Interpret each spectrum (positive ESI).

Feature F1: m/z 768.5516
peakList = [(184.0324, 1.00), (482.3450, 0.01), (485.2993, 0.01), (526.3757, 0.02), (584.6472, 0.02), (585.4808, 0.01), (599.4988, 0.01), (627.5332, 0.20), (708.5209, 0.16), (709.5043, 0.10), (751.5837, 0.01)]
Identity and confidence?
Ion formula C43H79NO8P+; adduct and structure open. Retention 1061 s.

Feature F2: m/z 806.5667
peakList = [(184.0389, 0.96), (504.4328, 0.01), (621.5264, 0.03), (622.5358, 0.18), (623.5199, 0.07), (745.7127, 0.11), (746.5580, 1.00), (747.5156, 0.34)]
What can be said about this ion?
Likely formula C46H80NO8P ([M+H]+, ion C46H81NO8P+). A better scan would help confirm this. Estimated probability 0.73. Retention 1066 s.
Peak formulas, by exact mass: 747.5156 = C43H74NO7P+•; 746.5580 = C45H79O6P+•; 184.0389 = C11H6NO2+

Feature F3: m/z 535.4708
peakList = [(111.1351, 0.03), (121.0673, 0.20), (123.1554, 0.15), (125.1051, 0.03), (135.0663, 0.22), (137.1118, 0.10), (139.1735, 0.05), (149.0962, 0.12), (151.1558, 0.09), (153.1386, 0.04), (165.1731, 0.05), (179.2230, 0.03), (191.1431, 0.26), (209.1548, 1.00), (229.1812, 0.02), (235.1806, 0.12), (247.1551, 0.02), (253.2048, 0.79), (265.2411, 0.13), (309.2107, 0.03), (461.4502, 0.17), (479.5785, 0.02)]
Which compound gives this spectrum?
Ion formula C34H63O4+; adduct and structure open. A better scan would help confirm this. Retention 1073 s.

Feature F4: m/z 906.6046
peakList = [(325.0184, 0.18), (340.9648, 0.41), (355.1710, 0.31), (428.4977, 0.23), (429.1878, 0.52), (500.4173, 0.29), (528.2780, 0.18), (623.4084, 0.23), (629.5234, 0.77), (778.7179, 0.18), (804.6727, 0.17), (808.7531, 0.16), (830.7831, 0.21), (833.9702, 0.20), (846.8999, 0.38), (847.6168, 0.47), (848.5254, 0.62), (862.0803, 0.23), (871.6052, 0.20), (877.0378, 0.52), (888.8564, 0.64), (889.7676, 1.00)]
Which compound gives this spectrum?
Tentative composition C47H89NO13P+. This ion alone may not settle the call. Retention 1073 s.

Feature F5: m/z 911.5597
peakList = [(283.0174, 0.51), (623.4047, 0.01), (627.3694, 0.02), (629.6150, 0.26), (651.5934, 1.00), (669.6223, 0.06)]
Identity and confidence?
Likely formula C47H85O13P ([M+Na]+, ion C47H85NaO13P+). Likely class: Glycerophospholipids. Estimated probability 0.78. Retention 1076 s.
Peak formulas, by exact mass: 283.0174 = C6H13NaO9P+

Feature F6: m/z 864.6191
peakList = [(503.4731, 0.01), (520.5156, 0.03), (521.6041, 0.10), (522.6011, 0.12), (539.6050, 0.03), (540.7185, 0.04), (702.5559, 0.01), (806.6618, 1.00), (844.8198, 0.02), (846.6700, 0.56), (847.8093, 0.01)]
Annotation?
Tentative composition C46H88NO13+. What was isolated is the M+2 isotope of that ion. Retention 1091 s.

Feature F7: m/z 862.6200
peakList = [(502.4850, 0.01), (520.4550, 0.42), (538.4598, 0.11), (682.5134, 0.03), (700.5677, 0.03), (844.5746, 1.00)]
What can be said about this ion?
Ion formula C46H88NO13+; adduct and structure open. A better scan would help confirm this. Much of the strong signal is not assigned to this ion. Retention 1092 s.

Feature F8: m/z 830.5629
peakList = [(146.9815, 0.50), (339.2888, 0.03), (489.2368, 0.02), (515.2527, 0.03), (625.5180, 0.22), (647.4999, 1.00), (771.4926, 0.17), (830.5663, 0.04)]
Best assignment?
Likely formula C46H82NO8P ([M+Na]+, ion C46H82NNaO8P+). Likely class: Glycerophospholipids. Estimated probability 0.78. Retention 1124 s.
Peak formulas, by exact mass: 830.5663 = C46H82NNaO8P+ precursor; 771.4926 = C43H73NaO8P+ loss of C3H9N; 625.5180 = C41H69O4+; 146.9815 = C2H5NaO4P+

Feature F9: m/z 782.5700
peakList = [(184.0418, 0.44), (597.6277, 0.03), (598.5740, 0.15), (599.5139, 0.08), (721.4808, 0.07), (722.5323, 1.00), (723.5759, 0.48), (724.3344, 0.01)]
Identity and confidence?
Tentative composition C44H81NO8P+. A better scan would help confirm this. Retention 1138 s.

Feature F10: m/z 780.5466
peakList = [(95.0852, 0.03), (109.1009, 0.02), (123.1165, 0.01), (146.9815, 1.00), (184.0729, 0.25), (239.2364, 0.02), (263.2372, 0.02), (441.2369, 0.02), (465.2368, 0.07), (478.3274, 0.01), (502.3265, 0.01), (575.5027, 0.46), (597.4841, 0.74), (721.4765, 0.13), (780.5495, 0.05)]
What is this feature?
Likely formula C42H80NO8P ([M+Na]+, ion C42H80NNaO8P+). Estimated probability 0.83. Retention 1140 s.
Peak formulas, by exact mass: 780.5495 = C42H80NNaO8P+ precursor; 721.4765 = C39H71NaO8P+ loss of C3H9N; 575.5027 = C37H67O4+; 465.2368 = C23H39NaO6P+; 146.9815 = C2H5NaO4P+

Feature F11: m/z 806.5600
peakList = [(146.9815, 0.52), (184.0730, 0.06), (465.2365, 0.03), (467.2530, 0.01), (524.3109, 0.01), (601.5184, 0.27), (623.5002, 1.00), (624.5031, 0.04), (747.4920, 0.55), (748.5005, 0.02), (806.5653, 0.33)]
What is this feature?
Tentative composition C44H82NNaO8P+. Likely class: Glycerophospholipids. Estimated probability 0.74. Retention 1141 s.
Peak formulas, by exact mass: 806.5653 = C44H82NNaO8P+ precursor; 747.4920 = C41H73NaO8P+ loss of C3H9N; 601.5184 = C39H69O4+; 146.9815 = C2H5NaO4P+

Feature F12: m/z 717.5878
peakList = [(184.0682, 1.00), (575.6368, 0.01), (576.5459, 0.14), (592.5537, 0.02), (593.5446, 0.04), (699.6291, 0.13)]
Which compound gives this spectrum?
Ion formula C40H82N2O6P+; adduct and structure open. Retention 1152 s.

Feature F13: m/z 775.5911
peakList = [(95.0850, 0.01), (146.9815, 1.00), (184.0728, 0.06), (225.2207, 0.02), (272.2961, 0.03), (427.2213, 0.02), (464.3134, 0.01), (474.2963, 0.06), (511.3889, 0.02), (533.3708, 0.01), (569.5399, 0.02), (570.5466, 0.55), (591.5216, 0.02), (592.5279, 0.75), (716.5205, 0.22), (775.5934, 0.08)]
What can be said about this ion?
Tentative composition C42H84N2O8P+. A better scan would help confirm this. Estimated probability 0.73. Retention 1158 s.
Peak formulas, by exact mass: 775.5934 = C42H84N2O8P+ precursor; 716.5205 = C39H75NO8P+ loss of C3H9N; 592.5279 = C37H70NO4+; 570.5466 = C38H70N2O+•; 474.2963 = C24H45NO6P+; 184.0728 = C5H15NO4P+

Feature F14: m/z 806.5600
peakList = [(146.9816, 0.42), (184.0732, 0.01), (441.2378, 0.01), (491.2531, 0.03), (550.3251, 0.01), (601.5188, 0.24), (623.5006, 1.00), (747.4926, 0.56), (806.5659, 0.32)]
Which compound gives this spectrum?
Likely the lipid PC 36:3 (C44H82NO8P, [M+Na]+). Estimated probability 0.83. Retention 1162 s.
Peak formulas, by exact mass: 806.5659 = C44H82NNaO8P+ precursor; 747.4926 = C41H73NaO8P+ loss of C3H9N; 601.5188 = C39H69O4+; 146.9816 = C2H5NaO4P+

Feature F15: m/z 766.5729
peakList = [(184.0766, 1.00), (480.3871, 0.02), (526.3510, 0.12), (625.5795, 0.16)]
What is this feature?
Tentative composition C44H81NO7P+. Retention 1169 s.

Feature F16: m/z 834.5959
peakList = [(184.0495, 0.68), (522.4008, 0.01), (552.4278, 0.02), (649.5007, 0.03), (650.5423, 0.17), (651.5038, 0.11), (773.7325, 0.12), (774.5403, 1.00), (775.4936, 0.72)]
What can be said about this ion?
Tentatively the lipid PC 40:6 (C48H84NO8P, [M+H]+). A better scan would help confirm this. Estimated probability 0.67. Retention 1175 s.
Peak formulas, by exact mass: 774.5403 = C45H77NO7P+ loss of C3H8O

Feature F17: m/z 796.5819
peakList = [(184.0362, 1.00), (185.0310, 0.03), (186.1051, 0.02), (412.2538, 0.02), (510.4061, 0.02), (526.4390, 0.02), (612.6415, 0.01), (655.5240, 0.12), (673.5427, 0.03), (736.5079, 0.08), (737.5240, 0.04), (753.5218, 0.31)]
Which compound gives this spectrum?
Likely formula C45H82NO8P ([M+H]+, ion C45H83NO8P+). Likely class: Glycerophospholipids. Estimated probability 0.84. Retention 1183 s.
Peak formulas, by exact mass: 655.5240 = C35H76O8P+; 184.0362 = C4H11NO5P+

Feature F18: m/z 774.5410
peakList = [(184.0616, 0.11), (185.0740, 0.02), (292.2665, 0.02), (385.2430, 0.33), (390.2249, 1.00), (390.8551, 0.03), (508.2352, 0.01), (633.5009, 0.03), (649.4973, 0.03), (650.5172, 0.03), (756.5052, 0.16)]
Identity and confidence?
Tentative composition C45H77NO7P+. A better scan would help confirm this. Retention 1184 s.

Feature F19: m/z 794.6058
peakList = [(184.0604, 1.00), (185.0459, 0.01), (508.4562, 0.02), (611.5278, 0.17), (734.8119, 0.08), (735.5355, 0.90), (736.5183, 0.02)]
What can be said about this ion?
Tentatively the lipid PC 38:3 (C46H86NO8P, [M+H-H2O]+). A better scan would help confirm this. Estimated probability 0.66. Retention 1192 s.
Peak formulas, by exact mass: 611.5278 = C40H69NO3+•; 184.0604 = C8H10NO4+

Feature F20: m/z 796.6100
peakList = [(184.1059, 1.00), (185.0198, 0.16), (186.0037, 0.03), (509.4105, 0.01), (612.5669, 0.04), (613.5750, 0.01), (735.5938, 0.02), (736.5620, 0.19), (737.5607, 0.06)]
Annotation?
Tentative composition C46H85NO7P+. What was isolated is the M+2 isotope of that ion. Retention 1195 s.

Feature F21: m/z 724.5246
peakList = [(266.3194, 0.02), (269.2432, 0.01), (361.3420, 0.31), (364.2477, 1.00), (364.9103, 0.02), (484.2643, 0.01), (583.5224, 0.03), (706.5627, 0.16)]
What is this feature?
Ion formula C41H75NO7P+; adduct and structure open. Likely class: Glycerophospholipids. A better scan would help confirm this. Estimated probability 0.98. Retention 1200 s.
Peak formulas, by exact mass: 364.2477 = C21H34NO4+

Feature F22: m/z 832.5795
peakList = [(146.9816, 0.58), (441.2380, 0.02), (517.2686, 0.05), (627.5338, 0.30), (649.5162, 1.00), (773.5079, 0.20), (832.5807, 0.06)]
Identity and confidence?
Tentatively the lipid PC 38:4 (C46H84NO8P, [M+Na]+). Estimated probability 0.50. Retention 1201 s.
Peak formulas, by exact mass: 832.5807 = C46H84NNaO8P+ precursor; 773.5079 = C43H75NaO8P+ loss of C3H9N; 627.5338 = C41H71O4+; 517.2686 = C27H43NaO6P+; 146.9816 = C2H5NaO4P+

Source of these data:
Species: Homo sapiens
Instrument: LTQ Velos ETD
Clinical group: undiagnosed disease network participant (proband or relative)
Material: blood plasma
Method: LC-MS/MS lipidomics, positive mode
Study: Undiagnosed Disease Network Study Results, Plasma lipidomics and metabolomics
